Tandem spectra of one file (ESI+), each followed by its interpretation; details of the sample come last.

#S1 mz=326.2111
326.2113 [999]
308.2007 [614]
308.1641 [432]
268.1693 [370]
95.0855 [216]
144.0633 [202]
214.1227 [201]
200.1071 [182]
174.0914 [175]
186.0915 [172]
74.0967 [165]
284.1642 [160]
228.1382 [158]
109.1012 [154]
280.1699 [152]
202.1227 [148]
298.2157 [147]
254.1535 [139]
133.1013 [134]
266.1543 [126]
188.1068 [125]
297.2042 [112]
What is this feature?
Ion C21H28NO2+, likely [M+H]+ of C21H27NO2; structure open. Observed at 225 s.
Fragment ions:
74.0967 C4H12N+
95.0855 C7H11+
109.1012 C8H13+
133.1013 C10H13+
174.0914 C11H12NO+
186.0915 C12H12NO+
188.1068 C12H14NO+
200.1071 C13H14NO+
202.1227 C13H16NO+
214.1227 C14H16NO+
228.1382 C15H18NO+
254.1535 C17H20NO+
266.1543 C18H20NO+
268.1693 C18H22NO+
280.1699 C19H22NO+
284.1642 C18H22NO2+
298.2157 C20H28NO+
308.2007 C21H26NO+
326.2113 C21H28NO2+ precursor

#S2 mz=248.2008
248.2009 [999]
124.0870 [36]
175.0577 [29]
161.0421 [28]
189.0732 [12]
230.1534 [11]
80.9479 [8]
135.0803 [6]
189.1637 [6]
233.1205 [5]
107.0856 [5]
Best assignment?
Tentative composition C16H26NO+. This scan alone may not settle the call. Observed at 225 s.

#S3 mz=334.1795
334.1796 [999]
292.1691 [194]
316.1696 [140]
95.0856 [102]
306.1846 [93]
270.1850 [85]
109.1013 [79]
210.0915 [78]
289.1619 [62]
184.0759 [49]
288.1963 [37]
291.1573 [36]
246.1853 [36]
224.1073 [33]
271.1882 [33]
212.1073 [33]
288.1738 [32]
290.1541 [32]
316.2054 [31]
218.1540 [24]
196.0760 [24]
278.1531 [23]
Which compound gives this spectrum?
Precursor loses H2O to 316.1696, CO to 306.1846, C2H2O to 292.1691, CH2O2 to 288.1738. Formula candidates: C22H24NO2+ (79% of fragment height); C14H28N3O4S+ (69% of fragment height). If right, neutral C22H23NO2, [M+H]+. Assuming C22H24NO2+: fragments: 316.1696 C22H22NO+, 306.1846 C21H24NO+, 292.1691 C20H22NO+, 290.1541 C20H20NO+, 288.1738 C21H22N+, 278.1531 C19H20NO+, 224.1073 C15H14NO+, 218.1540 C14H20NO+, 212.1073 C14H14NO+, 210.0915 C14H12NO+, 196.0760 C13H10NO+, 184.0759 C12H10NO+, 109.1013 C8H13+, 95.0856 C7H11+. Observed at 226 s.

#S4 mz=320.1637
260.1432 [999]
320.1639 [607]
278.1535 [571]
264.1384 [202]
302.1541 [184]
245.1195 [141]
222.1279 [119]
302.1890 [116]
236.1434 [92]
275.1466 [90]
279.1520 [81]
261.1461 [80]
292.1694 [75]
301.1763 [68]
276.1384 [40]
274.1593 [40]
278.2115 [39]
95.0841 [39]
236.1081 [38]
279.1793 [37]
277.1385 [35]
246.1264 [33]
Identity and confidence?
Tentative composition C21H22NO2+. Observed at 227 s.
Fragment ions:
222.1279 C16H16N+
236.1434 C17H18N+
245.1195 C18H15N+•
260.1432 C19H18N+
264.1384 C18H18NO+
276.1384 C19H18NO+
278.1535 C19H20NO+
292.1694 C20H22NO+
302.1541 C21H20NO+
320.1639 C21H22NO2+ precursor

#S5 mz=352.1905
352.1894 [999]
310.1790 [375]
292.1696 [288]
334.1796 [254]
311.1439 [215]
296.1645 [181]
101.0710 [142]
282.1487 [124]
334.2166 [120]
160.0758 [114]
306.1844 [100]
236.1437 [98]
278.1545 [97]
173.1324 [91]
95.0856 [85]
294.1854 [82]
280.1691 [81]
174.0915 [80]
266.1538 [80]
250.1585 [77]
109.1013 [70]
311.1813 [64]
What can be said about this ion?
Tentative composition C22H26NO3+. This scan alone may not settle the call. Observed at 227 s.
Fragment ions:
95.0856 C7H11+
109.1013 C8H13+
160.0758 C10H10NO+
173.1324 C13H17+
174.0915 C11H12NO+
236.1437 C17H18N+
250.1585 C18H20N+
266.1538 C18H20NO+
278.1545 C19H20NO+
280.1691 C19H22NO+
282.1487 C18H20NO2+
292.1696 C20H22NO+
294.1854 C20H24NO+
296.1645 C19H22NO2+
306.1844 C21H24NO+
310.1790 C20H24NO2+
334.1796 C22H24NO2+
352.1894 C22H26NO3+ precursor

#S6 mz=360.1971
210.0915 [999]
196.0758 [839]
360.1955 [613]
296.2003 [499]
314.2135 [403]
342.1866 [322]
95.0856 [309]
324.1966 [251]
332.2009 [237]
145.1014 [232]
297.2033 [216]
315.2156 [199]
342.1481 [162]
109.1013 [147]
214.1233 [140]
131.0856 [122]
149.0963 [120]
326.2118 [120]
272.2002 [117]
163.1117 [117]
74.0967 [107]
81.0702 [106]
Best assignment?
Precursor loses H2O to 342.1866. Formula candidates: C24H26NO2+ (77% of fragment height); C21H27FNO3+ (77% of fragment height). If right, neutral C24H25NO2, [M+H]+. Assuming C24H26NO2+: main product ions: 342.1866 C24H24NO+, 332.2009 C23H26NO+, 214.1233 C14H16NO+, 210.0915 C14H12NO+, 196.0758 C13H10NO+, 163.1117 C11H15O+, 149.0963 C10H13O+, 145.1014 C11H13+, 131.0856 C10H11+, 109.1013 C8H13+, 95.0856 C7H11+, 81.0702 C6H9+, 74.0967 C4H12N+. Observed at 227 s.

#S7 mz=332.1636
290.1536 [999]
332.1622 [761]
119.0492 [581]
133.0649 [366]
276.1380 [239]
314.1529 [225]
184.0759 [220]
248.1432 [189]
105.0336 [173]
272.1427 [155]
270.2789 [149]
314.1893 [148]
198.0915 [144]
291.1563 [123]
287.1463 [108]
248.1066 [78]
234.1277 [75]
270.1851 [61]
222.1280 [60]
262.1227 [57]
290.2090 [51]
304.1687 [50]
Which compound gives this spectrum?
Ion C20H23NNaO2+, likely [M+Na]+ of C20H23NO2; structure open. This ion alone may not settle the call. Observed at 228 s.
Fragment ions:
105.0336 C7H5O+
119.0492 C8H7O+
133.0649 C9H9O+
184.0759 C12H10NO+
198.0915 C13H12NO+
222.1280 C16H16N+
234.1277 C17H16N+
248.1066 C17H14NO+
248.1432 C18H18N+
262.1227 C18H16NO+
272.1427 C20H18N+
276.1380 C19H18NO+
290.1536 C20H20NO+
304.1687 C19H23NNaO+
314.1529 C20H21NNaO+
332.1622 C20H23NNaO2+ precursor

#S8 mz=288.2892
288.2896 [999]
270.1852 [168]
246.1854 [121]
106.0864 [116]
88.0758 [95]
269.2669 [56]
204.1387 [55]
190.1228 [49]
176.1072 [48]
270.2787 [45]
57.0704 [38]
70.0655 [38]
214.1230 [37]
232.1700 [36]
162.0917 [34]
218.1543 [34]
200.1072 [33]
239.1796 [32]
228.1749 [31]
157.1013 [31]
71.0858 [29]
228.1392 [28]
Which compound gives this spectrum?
Tentative composition C17H38NO2+. Observed at 228 s.

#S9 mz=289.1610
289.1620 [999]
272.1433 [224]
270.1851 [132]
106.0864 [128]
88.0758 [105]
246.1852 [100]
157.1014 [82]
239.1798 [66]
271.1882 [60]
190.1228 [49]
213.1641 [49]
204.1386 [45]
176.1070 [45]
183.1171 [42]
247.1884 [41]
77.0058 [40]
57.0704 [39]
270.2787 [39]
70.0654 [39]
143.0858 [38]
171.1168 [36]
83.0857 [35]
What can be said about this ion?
Small ions: 171.1168 C13H15+, 157.1014 C12H13+, 143.0858 C11H11+, 106.0864 C4H12NO2+, 88.0758 C4H10NO+, 83.0857 C6H11+, 70.0654 C4H8N+, 57.0704 C4H9+. Observed at 229 s.

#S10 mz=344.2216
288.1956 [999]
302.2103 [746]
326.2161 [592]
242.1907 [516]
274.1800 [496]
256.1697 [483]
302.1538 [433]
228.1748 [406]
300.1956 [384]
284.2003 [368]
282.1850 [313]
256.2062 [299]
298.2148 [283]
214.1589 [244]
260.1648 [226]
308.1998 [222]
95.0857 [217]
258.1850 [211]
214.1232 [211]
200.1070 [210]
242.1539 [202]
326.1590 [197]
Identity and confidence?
Ion C21H30NO3+, likely [M+H]+ of C21H29NO3; structure open. Observed at 229 s.
Fragment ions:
95.0857 C7H11+
200.1070 C13H14NO+
214.1232 C14H16NO+
214.1589 C15H20N+
228.1748 C16H22N+
242.1539 C16H20NO+
242.1907 C17H24N+
256.1697 C17H22NO+
256.2062 C18H26N+
258.1850 C17H24NO+
260.1648 C16H22NO2+
274.1800 C17H24NO2+
282.1850 C19H24NO+
284.2003 C19H26NO+
288.1956 C18H26NO2+
300.1956 C19H26NO2+
308.1998 C21H26NO+

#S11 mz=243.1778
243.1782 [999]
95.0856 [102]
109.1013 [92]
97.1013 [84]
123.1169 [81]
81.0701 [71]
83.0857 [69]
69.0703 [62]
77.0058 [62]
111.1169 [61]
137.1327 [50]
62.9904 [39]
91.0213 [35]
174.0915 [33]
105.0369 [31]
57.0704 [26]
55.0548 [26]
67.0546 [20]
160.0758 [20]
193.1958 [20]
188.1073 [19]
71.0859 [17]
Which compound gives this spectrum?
Ion C14H27OS+, likely [M+H]+ of C14H26OS; structure open. This scan alone may not settle the call. Observed at 229 s.
Fragment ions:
55.0548 C4H7+
57.0704 C4H9+
62.9904 CH3OS+
67.0546 C5H7+
69.0703 C5H9+
71.0859 C5H11+
77.0058 C2H5OS+
81.0701 C6H9+
83.0857 C6H11+
91.0213 C3H7OS+
95.0856 C7H11+
97.1013 C7H13+
105.0369 C4H9OS+
109.1013 C8H13+
111.1169 C8H15+
123.1169 C9H15+
137.1327 C10H17+
193.1958 C14H25+
243.1782 C14H27OS+ precursor

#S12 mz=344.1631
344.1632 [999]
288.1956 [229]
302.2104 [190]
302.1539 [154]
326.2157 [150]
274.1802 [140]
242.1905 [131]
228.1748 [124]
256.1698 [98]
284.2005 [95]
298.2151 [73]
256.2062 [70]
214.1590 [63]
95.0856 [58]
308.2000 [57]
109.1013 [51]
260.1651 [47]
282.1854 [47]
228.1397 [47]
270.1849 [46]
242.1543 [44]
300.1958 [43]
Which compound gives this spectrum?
Precursor loses C2H2O to 302.1539. Small ions: 109.1013 C8H13+, 95.0856 C7H11+. Observed at 229 s.

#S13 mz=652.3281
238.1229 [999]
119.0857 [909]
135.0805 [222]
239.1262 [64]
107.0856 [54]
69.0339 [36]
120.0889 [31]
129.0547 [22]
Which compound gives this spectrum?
Small ions: 135.0805 C9H11O+, 119.0857 C9H11+, 107.0856 C8H11+. Observed at 230 s.

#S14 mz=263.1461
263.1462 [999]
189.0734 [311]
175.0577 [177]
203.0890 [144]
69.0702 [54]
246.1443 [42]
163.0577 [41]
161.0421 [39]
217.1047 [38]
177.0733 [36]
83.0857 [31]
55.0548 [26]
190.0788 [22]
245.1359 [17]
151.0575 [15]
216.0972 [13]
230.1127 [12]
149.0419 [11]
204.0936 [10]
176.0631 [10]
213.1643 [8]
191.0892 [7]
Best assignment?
Ion C16H23OS+, likely [M+H]+ of C16H22OS; structure open. Observed at 231 s.
Possible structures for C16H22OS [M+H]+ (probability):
CC1(C)CCCC2(C)c3ccccc3S(=O)CC12 (in silico), p=0.11
none of these, p=0.89
Fragment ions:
55.0548 C4H7+
69.0702 C5H9+
83.0857 C6H11+
151.0575 C9H11S+
161.0421 C10H9S+
163.0577 C10H11S+
175.0577 C11H11S+
177.0733 C11H13S+
189.0734 C12H13S+
203.0890 C13H15S+
217.1047 C14H17S+
245.1359 C16H21S+
246.1443 C16H22S+•
263.1462 C16H23OS+ precursor

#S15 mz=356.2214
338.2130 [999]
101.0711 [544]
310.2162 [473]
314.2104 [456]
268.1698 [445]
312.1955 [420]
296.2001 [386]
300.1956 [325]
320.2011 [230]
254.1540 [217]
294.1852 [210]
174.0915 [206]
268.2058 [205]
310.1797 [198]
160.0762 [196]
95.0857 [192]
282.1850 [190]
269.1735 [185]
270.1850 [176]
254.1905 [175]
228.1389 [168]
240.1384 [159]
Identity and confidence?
Precursor loses 2 H2O to 320.2011, C2H2O to 314.2104, CH2O2 to 310.2162, C2H4O2 to 296.2001. Small ions: 101.0711 C4H9N2O+, 95.0857 C7H11+. Observed at 232 s.

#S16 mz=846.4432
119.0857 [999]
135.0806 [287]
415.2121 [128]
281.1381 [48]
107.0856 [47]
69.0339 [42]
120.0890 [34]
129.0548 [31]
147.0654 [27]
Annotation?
Tentative composition C48H64NO12+. This ion alone may not settle the call. Observed at 232 s.
Fragment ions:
69.0339 C4H5O+
107.0856 C8H11+
119.0857 C9H11+
135.0806 C9H11O+
281.1381 C15H21O5+
415.2121 C24H31O6+

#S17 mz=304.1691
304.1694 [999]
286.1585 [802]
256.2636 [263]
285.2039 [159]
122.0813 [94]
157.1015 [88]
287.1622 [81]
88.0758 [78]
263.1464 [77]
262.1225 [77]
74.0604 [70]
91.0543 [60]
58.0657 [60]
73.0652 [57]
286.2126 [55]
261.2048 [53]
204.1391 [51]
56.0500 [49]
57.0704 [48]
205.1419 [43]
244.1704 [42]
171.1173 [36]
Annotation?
Precursor loses H2O to 286.1585. Small ions: 157.1015 C12H13+, 122.0813 C4H12NO3+, 91.0543 C7H7+, 88.0758 C4H10NO+, 74.0604 C3H8NO+, 73.0652 C4H9O+, 58.0657 C3H8N+, 57.0704 C4H9+, 56.0500 C3H6N+. Observed at 233 s.

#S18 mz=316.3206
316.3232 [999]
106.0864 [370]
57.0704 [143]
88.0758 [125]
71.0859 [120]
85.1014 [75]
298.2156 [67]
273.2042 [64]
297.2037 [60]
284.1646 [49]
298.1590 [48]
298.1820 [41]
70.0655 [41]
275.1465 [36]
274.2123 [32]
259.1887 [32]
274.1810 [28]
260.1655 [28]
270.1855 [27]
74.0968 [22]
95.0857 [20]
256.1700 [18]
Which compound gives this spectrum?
Small ions: 106.0864 C4H12NO2+, 95.0857 C7H11+, 88.0758 C4H10NO+, 85.1014 C6H13+, 74.0968 C4H12N+, 71.0859 C5H11+, 70.0655 C4H8N+, 57.0704 C4H9+. Formula candidates: C19H42NO2+ (50% of fragment height). Observed at 234 s.

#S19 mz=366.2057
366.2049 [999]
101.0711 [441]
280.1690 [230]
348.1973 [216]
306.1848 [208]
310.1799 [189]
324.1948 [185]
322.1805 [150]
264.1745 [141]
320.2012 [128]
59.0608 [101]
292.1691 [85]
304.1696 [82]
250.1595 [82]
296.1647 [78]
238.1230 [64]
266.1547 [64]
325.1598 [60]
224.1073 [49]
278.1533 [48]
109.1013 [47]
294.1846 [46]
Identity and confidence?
Tentative composition C23H28NO3+. This ion alone may not settle the call. Observed at 235 s.
Fragment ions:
109.1013 C8H13+
224.1073 C15H14NO+
238.1230 C16H16NO+
250.1595 C18H20N+
264.1745 C19H22N+
266.1547 C18H20NO+
278.1533 C19H20NO+
280.1690 C19H22NO+
292.1691 C20H22NO+
294.1846 C20H24NO+
296.1647 C19H22NO2+
304.1696 C21H22NO+
306.1848 C21H24NO+
310.1799 C20H24NO2+
320.2012 C22H26NO+
322.1805 C21H24NO2+
324.1948 C21H26NO2+
348.1973 C23H26NO2+
366.2049 C23H28NO3+ precursor

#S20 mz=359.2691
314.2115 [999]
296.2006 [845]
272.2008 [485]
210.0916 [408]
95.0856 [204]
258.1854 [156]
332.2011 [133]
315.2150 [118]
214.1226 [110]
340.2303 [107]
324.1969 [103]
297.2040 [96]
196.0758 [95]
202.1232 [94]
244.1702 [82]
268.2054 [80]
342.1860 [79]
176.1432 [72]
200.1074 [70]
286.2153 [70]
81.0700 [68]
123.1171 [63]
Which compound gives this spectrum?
Tentative composition C22H35N2O2+. Observed at 235 s.
Fragment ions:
81.0700 C6H9+
95.0856 C7H11+
123.1171 C9H15+
176.1432 C12H18N+
196.0758 C13H10NO+
200.1074 C13H14NO+
202.1232 C13H16NO+
214.1226 C14H16NO+
244.1702 C16H22NO+
258.1854 C17H24NO+
268.2054 C19H26N+
272.2008 C18H26NO+
296.2006 C20H26NO+
314.2115 C20H28NO2+

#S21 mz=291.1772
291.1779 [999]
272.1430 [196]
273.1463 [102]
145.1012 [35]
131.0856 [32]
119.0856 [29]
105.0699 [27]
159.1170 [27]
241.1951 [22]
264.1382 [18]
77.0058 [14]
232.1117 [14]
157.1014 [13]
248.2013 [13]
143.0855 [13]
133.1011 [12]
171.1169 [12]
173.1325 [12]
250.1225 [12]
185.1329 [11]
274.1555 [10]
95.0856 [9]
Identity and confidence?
Small ions: 173.1325 C13H17+, 171.1169 C13H15+, 159.1170 C12H15+, 157.1014 C12H13+, 145.1012 C11H13+, 143.0855 C11H11+, 133.1011 C10H13+, 131.0856 C10H11+, 119.0856 C9H11+, 105.0699 C8H9+. Observed at 236 s.

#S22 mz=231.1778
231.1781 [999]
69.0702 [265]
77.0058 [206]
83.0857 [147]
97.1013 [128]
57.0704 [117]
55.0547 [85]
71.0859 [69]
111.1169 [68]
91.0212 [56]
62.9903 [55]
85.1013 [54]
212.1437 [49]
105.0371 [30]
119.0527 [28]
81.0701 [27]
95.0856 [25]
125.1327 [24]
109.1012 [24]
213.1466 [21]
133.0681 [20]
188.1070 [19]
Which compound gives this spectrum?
Ion C13H27OS+, likely [M+H]+ of C13H26OS; structure open. Observed at 236 s.
Possible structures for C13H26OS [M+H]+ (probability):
1-sulfinyltridecane, CCCCCCCCCCCCC=S=O, p=0.11
none of these, p=0.89
Fragment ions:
55.0547 C4H7+
57.0704 C4H9+
62.9903 CH3OS+
69.0702 C5H9+
71.0859 C5H11+
77.0058 C2H5OS+
81.0701 C6H9+
83.0857 C6H11+
85.1013 C6H13+
91.0212 C3H7OS+
95.0856 C7H11+
97.1013 C7H13+
105.0371 C4H9OS+
109.1012 C8H13+
111.1169 C8H15+
119.0527 C5H11OS+
125.1327 C9H17+
133.0681 C6H13OS+
231.1781 C13H27OS+ precursor

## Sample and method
Source given for the study: environmental samples
MS platform: Q Exactive
Preparation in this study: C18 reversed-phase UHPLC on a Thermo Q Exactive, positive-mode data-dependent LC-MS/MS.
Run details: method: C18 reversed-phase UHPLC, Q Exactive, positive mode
Project: EMP 500 Metabolomics
Accession: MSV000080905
